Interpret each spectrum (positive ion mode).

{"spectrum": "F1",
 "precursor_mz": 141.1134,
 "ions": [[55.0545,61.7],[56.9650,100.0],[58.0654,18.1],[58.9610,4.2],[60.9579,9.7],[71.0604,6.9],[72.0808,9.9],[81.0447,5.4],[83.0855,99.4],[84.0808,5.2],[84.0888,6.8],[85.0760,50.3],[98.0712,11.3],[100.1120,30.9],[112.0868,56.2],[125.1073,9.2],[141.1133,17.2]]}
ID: Ion C6H13N4+, likely [M+H]+ of C6H12N4; structure open. It comes off at 613 s.

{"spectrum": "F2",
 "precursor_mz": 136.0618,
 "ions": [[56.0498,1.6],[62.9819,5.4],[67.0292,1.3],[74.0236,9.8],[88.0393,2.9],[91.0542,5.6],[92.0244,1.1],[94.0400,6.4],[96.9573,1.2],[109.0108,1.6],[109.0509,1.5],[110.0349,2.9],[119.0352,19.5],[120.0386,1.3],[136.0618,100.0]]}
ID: The ion is C5H6N5+. It comes off at 611 s.

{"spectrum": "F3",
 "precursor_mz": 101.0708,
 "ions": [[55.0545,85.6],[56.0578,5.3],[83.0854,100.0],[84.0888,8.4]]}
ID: Ion C4H9N2O+, likely [M+H]+ of C4H8N2O; structure open. Some main peaks are unassigned, so the spectrum may be mixed. It comes off at 614 s.

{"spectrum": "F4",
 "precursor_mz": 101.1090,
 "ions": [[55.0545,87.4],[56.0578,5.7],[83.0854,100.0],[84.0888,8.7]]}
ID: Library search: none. Formula: undetermined. Fragments with one fitting formula: 55.0545 C4H7+. It comes off at 608 s.

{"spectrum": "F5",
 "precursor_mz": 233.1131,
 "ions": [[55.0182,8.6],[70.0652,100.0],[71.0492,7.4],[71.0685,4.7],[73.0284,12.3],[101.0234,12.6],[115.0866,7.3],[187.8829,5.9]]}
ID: Tentatively N2-Succinyl-ornithine, NCCCC(NC(=O)CCC(=O)O)C(=O)O (C9H16N2O5, [M+H]+). Class: Carboxylic acids and derivatives. Estimated probability 0.67. It comes off at 609 s.
Possible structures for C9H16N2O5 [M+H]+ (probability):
N2-Succinyl-ornithine, NCCCC(NC(=O)CCC(=O)O)C(=O)O: 0.67
something else: 0.33
Annotated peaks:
115.0866 C5H11N2O+ (loss of C4H6O4)
101.0234 C4H5O3+ (loss of C5H12N2O2)
73.0284 C3H5O2+ (loss of C6H12N2O3)
71.0492 C4H7O+ (loss of C5H10N2O4)
70.0652 C4H8N+ (loss of C5H9NO5)
55.0182 C3H3O+ (loss of C6H14N2O4)

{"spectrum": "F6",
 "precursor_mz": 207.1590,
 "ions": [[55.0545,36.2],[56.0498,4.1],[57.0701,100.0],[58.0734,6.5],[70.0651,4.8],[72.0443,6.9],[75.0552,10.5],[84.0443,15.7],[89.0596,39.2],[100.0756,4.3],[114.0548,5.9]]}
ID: Tentatively Triethylene glycol monobutyl ether, CCCCOCCOCCOCCO (C10H22O4, [M+H]+). Class: Organooxygen compounds. Estimated probability 0.55. It comes off at 606 s.
Possible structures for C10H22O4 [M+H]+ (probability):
Triethylene glycol monobutyl ether, CCCCOCCOCCOCCO: 0.55
something else: 0.45
Annotated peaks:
89.0596 C4H9O2+ (loss of C6H14O2)
57.0701 C4H9+ (loss of C6H14O4)
55.0545 C4H7+ (loss of C6H16O4)

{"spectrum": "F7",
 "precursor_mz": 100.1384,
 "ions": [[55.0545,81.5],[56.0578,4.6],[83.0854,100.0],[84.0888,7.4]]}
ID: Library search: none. Formula: undetermined. It comes off at 614 s.

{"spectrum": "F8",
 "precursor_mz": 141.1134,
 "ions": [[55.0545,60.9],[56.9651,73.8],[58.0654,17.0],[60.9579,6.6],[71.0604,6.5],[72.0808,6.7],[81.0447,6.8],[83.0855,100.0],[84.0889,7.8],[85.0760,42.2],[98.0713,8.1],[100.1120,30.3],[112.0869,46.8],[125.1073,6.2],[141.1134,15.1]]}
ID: Ion C6H13N4+, likely [M+H]+ of C6H12N4; structure open. It comes off at 601 s.

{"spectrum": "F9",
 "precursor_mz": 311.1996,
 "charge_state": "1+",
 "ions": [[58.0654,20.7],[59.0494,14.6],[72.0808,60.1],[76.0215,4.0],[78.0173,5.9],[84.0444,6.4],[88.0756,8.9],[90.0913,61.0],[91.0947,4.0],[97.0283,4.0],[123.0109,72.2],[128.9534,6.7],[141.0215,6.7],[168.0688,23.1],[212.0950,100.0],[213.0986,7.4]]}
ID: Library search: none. Formula: undetermined. Fragments with one fitting formula: 90.0913 C4H12NO+, 88.0756 C4H10NO+, 84.0444 C4H6NO+, 72.0808 C4H10N+, 59.0494 C3H7O+, 58.0654 C3H8N+. It comes off at 610 s.

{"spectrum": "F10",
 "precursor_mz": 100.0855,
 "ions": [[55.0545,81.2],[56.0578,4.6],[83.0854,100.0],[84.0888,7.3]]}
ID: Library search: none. Formula: undetermined. Fragments with one fitting formula: 55.0545 C4H7+. It comes off at 601 s.

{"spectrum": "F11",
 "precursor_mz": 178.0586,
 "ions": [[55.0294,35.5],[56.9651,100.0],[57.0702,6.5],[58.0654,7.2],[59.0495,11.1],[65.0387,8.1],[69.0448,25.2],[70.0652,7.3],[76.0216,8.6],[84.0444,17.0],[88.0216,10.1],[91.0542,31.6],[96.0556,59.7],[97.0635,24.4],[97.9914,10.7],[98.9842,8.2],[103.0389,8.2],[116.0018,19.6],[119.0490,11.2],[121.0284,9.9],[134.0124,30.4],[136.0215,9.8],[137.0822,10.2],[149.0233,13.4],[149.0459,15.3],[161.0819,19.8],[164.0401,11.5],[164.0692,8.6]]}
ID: Best ion formula, uncertain: C6H9N3NaO2+. Another ion of the same compound would help confirm this. Some main peaks are unassigned, so the spectrum may be mixed. It comes off at 614 s.

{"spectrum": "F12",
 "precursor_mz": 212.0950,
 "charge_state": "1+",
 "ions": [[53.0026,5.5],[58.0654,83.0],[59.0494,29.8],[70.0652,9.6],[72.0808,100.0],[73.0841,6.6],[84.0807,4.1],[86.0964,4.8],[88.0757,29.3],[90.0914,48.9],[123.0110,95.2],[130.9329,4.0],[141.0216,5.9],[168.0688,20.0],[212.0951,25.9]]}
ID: The ion is C7H18NO4S+. Class: Organic sulfonic acids and derivatives. Estimated probability 1.00. It comes off at 610 s.
Possible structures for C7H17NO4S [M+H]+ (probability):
C[N+](C)(CCO)CCCS(=O)(=O)[O-]: 0.30
something else: 0.70
Annotated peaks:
212.0951 C7H18NO4S+ precursor
168.0688 C5H14NO3S+ (loss of C2H4O)
141.0216 C3H9O4S+ (loss of C4H9N)
123.0110 C3H7O3S+ (loss of C4H11NO)
90.0914 C4H12NO+ (loss of C3H6O3S)
88.0757 C4H10NO+ (loss of C3H8O3S)
86.0964 C5H12N+ (loss of C2H6O4S)
84.0807 C5H10N+ (loss of C2H8O4S)
72.0808 C4H10N+ (loss of C3H8O4S)
70.0652 C4H8N+ (loss of C3H10O4S)
59.0494 C3H7O+ (loss of C4H11NO3S)
58.0654 C3H8N+ (loss of C4H10O4S)
53.0026 C3HO+ (loss of C4H17NO3S)

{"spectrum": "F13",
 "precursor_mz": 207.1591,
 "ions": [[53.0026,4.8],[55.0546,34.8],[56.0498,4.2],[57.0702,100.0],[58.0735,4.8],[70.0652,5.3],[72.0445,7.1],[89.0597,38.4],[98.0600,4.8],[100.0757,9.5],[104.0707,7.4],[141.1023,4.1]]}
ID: Tentatively Triethylene glycol monobutyl ether, CCCCOCCOCCOCCO (C10H22O4, [M+H]+). Another ion of the same compound would help confirm this. Estimated probability 0.58. It comes off at 617 s.
Annotated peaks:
89.0597 C4H9O2+ (loss of C6H14O2)
57.0702 C4H9+ (loss of C6H14O4)
55.0546 C4H7+ (loss of C6H16O4)
53.0026 C3HO+ (loss of C7H22O3)

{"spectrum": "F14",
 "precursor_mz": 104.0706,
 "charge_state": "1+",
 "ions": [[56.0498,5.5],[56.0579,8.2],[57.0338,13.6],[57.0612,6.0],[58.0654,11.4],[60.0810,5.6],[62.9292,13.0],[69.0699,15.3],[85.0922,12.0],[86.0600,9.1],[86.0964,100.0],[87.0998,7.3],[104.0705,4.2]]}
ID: Ion C4H10NO2+, likely [M+H]+ of C4H9NO2; structure open. Some main peaks are unassigned, so the spectrum may be mixed. It comes off at 619 s.

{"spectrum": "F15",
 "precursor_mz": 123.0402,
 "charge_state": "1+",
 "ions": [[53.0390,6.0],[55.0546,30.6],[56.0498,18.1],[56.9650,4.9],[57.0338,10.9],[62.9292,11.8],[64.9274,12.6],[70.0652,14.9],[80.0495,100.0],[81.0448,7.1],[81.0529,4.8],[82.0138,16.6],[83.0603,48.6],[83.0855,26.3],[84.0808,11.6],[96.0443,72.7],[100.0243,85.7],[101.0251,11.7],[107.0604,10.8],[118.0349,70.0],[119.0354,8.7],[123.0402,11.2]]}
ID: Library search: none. Formula: undetermined. Fragments with one fitting formula: 57.0338 C3H5O+, 56.0498 C3H6N+, 55.0546 C4H7+, 53.0390 C4H5+. It comes off at 619 s.

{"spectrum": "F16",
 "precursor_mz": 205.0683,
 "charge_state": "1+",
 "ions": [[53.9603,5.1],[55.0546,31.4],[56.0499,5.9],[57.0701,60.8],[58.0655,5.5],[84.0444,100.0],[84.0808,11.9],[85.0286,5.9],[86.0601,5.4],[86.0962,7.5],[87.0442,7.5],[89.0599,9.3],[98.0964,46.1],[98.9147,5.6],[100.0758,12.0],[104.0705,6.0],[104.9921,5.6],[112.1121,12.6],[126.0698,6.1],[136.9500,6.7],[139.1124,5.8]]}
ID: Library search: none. Formula: undetermined. Fragments with one fitting formula: 100.0758 C5H10NO+, 89.0599 C4H9O2+, 86.0601 C4H8NO+, 84.0808 C5H10N+, 84.0444 C4H6NO+, 58.0655 C3H8N+, 56.0499 C3H6N+, 55.0546 C4H7+. Commonly read as 84.0444 (glutamate or glutamine fragment), though other structures fit. It comes off at 611 s.

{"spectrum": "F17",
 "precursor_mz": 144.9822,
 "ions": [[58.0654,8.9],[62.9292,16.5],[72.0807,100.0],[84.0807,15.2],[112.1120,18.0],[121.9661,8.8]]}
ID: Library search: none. Formula: undetermined. It comes off at 604 s.

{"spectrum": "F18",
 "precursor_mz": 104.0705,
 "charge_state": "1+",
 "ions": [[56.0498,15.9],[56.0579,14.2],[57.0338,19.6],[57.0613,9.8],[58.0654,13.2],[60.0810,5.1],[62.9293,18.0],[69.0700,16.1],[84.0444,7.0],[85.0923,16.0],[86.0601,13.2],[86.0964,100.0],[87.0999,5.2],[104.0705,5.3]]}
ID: Ion C4H10NO2+, likely [M+H]+ of C4H9NO2; structure open. Some main peaks are unassigned, so the spectrum may be mixed. It comes off at 608 s.

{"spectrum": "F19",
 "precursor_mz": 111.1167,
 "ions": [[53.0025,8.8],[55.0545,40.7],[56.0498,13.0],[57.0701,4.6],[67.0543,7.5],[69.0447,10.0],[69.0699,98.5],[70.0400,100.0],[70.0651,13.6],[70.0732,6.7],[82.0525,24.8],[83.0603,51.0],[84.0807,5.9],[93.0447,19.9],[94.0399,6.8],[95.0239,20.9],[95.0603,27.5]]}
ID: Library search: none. Formula: undetermined. Losses from the precursor: C3H6 to 69.0699, C4H8 to 55.0545. Fragments with one fitting formula: 69.0699 C5H9+, 67.0543 C5H7+, 55.0545 C4H7+. It comes off at 610 s.

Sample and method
Organism: Escherichia coli
Mass spectrometer: Exactive (Thermo Scientific)
Preparation in this study: Extraction with chloroform:methanol:water (1:3:1) for HILIC (ZIC-pHILIC) or 2:1 chloroform:methanol for lipids (C30 reverse phase); UltiMate 3000 RSLC coupled to Exactive Orbitrap.
Data set: MetaboLights MTBLS464 - GNPS Untargeted Metabolomics To Ascertain Antibiotic Modes of Action
